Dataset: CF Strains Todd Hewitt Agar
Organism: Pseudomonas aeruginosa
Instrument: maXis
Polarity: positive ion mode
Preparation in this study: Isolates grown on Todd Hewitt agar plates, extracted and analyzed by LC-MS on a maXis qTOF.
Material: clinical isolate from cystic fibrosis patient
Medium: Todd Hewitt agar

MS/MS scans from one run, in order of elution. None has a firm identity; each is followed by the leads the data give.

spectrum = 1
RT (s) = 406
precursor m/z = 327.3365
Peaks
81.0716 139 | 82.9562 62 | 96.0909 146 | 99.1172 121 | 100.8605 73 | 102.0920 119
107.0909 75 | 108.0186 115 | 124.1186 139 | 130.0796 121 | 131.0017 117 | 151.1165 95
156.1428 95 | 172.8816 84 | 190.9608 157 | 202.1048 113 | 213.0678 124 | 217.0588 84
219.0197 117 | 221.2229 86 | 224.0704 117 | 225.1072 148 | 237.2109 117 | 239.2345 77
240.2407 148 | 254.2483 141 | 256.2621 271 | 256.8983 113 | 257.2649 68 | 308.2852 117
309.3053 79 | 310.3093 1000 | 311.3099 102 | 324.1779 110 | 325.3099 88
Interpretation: Likely formula C20H42N2O ([M+H]+, ion C20H43N2O+). Much of the strong signal is not assigned to this ion.

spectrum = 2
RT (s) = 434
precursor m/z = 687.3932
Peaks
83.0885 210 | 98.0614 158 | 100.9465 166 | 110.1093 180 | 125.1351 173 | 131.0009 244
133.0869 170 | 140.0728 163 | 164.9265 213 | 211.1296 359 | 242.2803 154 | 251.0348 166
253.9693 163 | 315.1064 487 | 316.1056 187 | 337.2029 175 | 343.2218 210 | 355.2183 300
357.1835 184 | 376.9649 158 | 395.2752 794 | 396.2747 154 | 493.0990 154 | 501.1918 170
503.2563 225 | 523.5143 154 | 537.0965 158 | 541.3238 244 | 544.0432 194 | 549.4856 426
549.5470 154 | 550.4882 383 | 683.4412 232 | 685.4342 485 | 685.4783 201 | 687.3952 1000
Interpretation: Best ion formula, uncertain: C33H60NaO13+.

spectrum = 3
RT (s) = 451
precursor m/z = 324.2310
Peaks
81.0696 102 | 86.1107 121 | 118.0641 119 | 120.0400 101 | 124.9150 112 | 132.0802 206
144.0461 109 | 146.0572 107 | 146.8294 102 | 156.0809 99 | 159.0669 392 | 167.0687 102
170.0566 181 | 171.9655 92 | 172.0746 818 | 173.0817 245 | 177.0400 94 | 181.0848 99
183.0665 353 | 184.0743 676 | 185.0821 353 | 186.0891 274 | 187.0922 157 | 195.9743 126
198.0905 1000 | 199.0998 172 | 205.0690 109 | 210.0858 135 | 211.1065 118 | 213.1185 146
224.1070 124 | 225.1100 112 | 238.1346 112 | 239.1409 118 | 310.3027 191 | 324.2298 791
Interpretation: Formula candidates: C22H30NO+ (65% of fragment height). If right, neutral C22H29NO, [M+H]+. Assuming C22H30NO+: peaks explained: 239.1409 C17H19O+, 224.1070 C15H14NO+, 198.0905 C13H12NO+, 184.0743 C12H10NO+, 172.0746 C11H10NO+, 156.0809 C11H10N+, 132.0802 C9H10N+, 118.0641 C8H8N+, 81.0696 C6H9+.

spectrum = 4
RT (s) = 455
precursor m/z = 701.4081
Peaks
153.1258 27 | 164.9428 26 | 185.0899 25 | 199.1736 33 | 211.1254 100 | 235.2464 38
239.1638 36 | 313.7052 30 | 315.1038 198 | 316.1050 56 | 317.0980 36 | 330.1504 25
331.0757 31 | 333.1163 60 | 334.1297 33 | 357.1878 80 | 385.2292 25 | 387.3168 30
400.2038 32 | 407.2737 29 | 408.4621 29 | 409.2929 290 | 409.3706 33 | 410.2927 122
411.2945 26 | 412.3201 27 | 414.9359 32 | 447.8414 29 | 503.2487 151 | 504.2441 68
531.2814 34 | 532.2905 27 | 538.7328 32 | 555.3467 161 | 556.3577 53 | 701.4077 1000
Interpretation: [M+Na]+ of C34H62O13; a weak lead is CCCCCCCCCC(CC(=O)O)OC(=O)CC(CCCCCCC)OC1OC(C)C(O)C(O)C1OC1OC(C)C(O)C(O)C1O or something close to it. Class: Fatty Acyls.
Peaks: 239.1638: C14H23O3+; 407.2737: C22H40NaO5+; 531.2814: C26H43O11+; 555.3467: C28H52NaO9+; 701.4077: C34H62NaO13+ precursor
Chance of each structure for C34H62O13 [M+Na]+: 0.38 CCCCCCCCCC(CC(=O)O)OC(=O)CC(CCCCCCC)OC1OC(C)C(O)C(O)C1OC1OC(C)C(O)C(O)C1O; 0.62 other

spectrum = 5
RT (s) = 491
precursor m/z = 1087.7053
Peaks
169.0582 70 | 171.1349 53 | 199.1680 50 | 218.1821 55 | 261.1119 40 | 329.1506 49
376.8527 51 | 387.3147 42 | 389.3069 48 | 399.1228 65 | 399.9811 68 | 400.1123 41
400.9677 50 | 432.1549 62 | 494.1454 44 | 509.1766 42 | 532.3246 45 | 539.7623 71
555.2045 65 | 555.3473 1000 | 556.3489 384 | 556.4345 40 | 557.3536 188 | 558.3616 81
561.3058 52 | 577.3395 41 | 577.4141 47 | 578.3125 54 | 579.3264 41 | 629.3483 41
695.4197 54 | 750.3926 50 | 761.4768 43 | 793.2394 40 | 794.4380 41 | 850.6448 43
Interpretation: Best ion formula, uncertain: C56H104NaO18+. Another ion of the same compound would help confirm this. Much of the strong signal is not assigned to this ion.

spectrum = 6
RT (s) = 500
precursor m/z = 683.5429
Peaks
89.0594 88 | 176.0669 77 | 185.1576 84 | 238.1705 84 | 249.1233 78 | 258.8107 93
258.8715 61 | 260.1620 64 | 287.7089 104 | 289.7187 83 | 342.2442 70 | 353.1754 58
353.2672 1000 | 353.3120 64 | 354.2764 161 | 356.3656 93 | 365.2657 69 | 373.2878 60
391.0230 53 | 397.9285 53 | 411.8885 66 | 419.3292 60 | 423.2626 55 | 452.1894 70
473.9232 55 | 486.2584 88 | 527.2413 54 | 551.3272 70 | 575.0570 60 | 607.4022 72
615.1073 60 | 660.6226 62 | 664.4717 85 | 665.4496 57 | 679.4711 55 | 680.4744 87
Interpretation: Ion formula C38H76NaO8+; adduct and structure open. This scan alone may not settle the call.

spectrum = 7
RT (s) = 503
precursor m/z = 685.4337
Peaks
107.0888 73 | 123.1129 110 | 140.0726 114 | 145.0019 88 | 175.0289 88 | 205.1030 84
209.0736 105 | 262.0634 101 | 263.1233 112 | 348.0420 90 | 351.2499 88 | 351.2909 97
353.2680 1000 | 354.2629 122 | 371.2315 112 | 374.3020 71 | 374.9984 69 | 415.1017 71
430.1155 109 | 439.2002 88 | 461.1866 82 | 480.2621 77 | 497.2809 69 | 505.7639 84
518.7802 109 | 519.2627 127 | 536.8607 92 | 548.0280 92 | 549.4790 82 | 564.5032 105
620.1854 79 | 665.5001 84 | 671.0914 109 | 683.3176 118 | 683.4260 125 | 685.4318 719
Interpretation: Ion formula C42H63NaO4P+; adduct and structure open. Another ion of the same compound would help confirm this.

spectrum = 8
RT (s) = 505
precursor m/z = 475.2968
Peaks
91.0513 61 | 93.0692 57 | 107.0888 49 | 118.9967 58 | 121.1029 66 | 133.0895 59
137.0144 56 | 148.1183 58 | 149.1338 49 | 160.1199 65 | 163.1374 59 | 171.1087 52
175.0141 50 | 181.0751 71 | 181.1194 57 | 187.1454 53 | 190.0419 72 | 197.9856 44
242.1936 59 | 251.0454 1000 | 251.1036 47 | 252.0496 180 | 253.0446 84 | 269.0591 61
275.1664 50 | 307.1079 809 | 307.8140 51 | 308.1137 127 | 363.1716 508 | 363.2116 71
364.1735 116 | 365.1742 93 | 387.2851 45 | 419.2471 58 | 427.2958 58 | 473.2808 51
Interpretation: Best ion formula, uncertain: C28H44O4P+. This scan alone may not settle the call.
Peaks: 93.0692: C7H9+; 175.0141: C6H8O4P+; 251.0454: C12H12O4P+; 307.1079: C16H20O4P+; 363.1716: C20H28O4P+
Chance of each structure for C28H43O4P [M+H]+: 0.22 CC(C)(C)CC(C)(C)c1ccc(OP(=O)(O)Oc2ccc(C(C)(C)CC(C)(C)C)cc2)cc1; 0.10 bis(4-tert-butylphenyl) 2-ethylhexyl phosphate, CCCCC(CC)COP(=O)(Oc1ccc(C(C)(C)C)cc1)Oc1ccc(C(C)(C)C)cc1; 0.05 bis(2,4-ditert-butylphenyl) hydrogen phosphate, CC(C)(C)c1ccc(OP(=O)(O)Oc2ccc(C(C)(C)C)cc2C(C)(C)C)c(C(C)(C)C)c1; 0.03 bis(4-octylphenyl) hydrogen phosphate, CCCCCCCCc1ccc(OP(=O)(O)Oc2ccc(CCCCCCCC)cc2)cc1; 0.03 2-hexyldecyl diphenyl phosphate, CCCCCCCCC(CCCCCC)COP(=O)(Oc1ccccc1)Oc1ccccc1; 0.57 other

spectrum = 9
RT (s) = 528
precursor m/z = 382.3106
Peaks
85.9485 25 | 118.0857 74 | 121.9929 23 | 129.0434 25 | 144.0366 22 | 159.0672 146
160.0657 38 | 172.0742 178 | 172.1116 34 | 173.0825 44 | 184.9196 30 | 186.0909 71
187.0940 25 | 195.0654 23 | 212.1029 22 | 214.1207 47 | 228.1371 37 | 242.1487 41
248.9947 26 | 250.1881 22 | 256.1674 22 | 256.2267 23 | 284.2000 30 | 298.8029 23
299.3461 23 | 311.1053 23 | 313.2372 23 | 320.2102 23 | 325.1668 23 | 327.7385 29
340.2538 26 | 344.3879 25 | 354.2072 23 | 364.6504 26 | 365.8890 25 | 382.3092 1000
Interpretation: Best ion formula, uncertain: C26H40NO+.

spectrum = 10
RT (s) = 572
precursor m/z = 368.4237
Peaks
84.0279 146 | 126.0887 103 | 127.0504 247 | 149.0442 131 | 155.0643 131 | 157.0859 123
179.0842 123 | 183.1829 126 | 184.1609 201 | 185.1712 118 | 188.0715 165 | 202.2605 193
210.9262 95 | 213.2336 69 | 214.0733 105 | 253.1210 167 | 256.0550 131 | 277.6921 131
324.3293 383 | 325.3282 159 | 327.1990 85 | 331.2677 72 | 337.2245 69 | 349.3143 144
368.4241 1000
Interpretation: Best ion formula, uncertain: C25H54N+. This scan alone may not settle the call. Much of the strong signal is not assigned to this ion.

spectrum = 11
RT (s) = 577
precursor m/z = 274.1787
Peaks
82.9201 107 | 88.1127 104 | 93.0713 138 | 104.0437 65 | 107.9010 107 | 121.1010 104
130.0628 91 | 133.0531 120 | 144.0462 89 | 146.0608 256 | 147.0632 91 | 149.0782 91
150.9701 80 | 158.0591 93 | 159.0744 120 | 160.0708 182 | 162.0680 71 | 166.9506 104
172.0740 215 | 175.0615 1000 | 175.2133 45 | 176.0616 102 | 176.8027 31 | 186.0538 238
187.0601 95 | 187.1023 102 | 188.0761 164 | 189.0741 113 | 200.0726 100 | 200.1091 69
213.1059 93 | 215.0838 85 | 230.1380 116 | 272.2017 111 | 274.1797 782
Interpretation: Best ion formula, uncertain: C17H24NO2+.
Peaks: 88.1127: C5H14N+; 121.1010: C9H13+; 146.0608: C9H8NO+; 158.0591: C10H8NO+; 172.0740: C11H10NO+; 274.1797: C17H24NO2+ precursor
Chance of each structure for C17H23NO2 [M+H]+: 0.08 3-hydroxy-2-octyl-1H-quinolin-4-one, CCCCCCCCc1nc2ccccc2c(O)c1O (in silico); 0.05 2-n-octyl-4-hydroxyquinoline N-oxide, CCCCCCCCc1cc(O)c2ccccc2[n+]1[O-]; 0.03 1-hydroxy-2-octylquinolin-4-one, CCCCCCCCc1cc(=O)c2ccccc2n1O; 0.84 other

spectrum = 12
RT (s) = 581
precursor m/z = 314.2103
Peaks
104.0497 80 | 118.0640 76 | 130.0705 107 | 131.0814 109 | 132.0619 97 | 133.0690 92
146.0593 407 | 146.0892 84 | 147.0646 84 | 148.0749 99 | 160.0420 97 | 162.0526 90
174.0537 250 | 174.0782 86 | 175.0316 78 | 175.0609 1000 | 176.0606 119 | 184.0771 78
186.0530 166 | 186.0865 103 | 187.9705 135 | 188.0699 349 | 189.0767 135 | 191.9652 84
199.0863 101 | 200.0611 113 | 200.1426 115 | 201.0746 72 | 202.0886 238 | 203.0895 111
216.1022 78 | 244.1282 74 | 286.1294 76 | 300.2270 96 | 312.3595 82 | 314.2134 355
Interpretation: Likely formula C20H27NO2 ([M+H]+, ion C20H28NO2+). Class: Quinolines and derivatives.
Peaks: 104.0497: C7H6N+; 118.0640: C8H8N+; 146.0593: C9H8NO+; 148.0749: C9H10NO+; 174.0537: C10H8NO2+; 186.0530: C11H8NO2+; 188.0699: C11H10NO2+; 200.1426: C14H18N+; 216.1022: C13H14NO2+ (C7H14 lost); 314.2134: C20H28NO2+ precursor
Chance of each structure for C20H27NO2 [M+H]+: 0.14 1-hydroxy-2-[(Z)-undec-4-enyl]quinolin-4-one, CCCCCCC=CCCCc1cc(=O)c2ccccc2n1O; 0.03 2-((Z)-undec-4'-enyl)-4-hydroxyquinoline N-oxide, CCCCCCC=CCCCc1cc(O)c2ccccc2[n+]1[O-]; 0.83 other

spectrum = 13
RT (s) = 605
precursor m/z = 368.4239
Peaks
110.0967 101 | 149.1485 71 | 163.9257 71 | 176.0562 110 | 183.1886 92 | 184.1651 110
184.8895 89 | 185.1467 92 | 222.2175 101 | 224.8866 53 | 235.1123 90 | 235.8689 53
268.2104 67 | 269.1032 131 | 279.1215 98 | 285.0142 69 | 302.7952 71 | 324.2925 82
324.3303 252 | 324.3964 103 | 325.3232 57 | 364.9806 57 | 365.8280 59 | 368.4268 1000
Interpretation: Best ion formula, uncertain: C25H54N+. This scan alone may not settle the call.

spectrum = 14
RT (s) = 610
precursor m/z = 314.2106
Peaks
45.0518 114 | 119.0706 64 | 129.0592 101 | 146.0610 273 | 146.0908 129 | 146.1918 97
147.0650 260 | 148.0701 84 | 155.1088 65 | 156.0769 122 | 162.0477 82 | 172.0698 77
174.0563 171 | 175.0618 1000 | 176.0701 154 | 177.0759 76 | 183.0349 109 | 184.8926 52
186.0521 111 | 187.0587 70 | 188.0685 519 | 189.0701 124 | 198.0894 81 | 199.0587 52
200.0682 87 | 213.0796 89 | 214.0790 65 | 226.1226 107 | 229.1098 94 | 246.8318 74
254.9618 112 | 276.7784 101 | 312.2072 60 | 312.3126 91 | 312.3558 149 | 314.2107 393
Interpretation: Likely formula C20H27NO2 ([M+H]+, ion C20H28NO2+).

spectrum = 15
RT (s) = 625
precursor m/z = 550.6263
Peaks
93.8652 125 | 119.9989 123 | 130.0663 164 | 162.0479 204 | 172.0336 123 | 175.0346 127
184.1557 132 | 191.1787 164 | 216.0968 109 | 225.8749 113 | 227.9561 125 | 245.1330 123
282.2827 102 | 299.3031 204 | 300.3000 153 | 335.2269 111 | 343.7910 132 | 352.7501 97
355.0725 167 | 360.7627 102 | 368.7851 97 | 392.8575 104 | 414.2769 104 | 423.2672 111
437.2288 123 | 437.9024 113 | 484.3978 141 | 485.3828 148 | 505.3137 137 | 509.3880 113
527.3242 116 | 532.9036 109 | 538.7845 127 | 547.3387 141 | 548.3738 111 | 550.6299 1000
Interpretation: Best ion formula, uncertain: C38H80N+. This scan alone may not settle the call. Much of the strong signal is not assigned to this ion.

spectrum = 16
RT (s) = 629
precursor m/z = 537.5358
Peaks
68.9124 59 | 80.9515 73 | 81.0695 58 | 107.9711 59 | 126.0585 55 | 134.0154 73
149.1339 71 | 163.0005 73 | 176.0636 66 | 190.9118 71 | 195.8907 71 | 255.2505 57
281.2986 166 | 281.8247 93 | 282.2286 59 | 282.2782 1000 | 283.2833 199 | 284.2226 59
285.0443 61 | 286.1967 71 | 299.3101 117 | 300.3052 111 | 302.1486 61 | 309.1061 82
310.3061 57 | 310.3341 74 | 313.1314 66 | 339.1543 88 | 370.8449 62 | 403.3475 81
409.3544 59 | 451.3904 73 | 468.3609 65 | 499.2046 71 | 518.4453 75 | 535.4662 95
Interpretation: Best ion formula, uncertain: C34H69N2O2+.
Peaks: 81.0695: C6H9+; 282.2782: C18H36NO+
Chance of each structure for C34H68N2O2 [M+H]+: 0.38 N-[2-(hexadecanoylamino)ethyl]hexadecanamide, CCCCCCCCCCCCCCCC(=O)NCCNC(=O)CCCCCCCCCCCCCCC; 0.62 other
